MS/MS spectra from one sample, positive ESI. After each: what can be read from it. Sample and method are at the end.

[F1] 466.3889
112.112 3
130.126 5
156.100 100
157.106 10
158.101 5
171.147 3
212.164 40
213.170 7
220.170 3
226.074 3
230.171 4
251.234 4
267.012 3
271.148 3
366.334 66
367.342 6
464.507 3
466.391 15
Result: Ion formula probably C28H52NO4+. Confidence 0.59. Elutes at 9.1 min.

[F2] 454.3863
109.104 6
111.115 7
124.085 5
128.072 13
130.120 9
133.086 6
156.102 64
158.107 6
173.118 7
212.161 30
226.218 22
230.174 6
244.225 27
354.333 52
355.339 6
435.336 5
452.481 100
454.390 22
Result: Fragments with one fitting formula: 156.102 C8H14NO2+, 111.115 C8H15+. No confident formula. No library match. Elutes at 9.2 min.

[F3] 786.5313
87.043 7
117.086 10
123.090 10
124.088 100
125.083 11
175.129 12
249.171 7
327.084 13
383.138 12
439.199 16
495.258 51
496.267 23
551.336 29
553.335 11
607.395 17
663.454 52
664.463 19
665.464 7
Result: Fragments with one fitting formula: 87.043 C4H7O2+. No confident formula. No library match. Elutes at 9.3 min.

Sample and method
Species: Homo sapiens
Mass spectrometer: maXis
Preparation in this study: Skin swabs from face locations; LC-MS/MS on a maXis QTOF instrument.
Time: day 1, 8 hours after first use
Material: facial skin swab
Treatment: Colgate facial cleanser
Dataset: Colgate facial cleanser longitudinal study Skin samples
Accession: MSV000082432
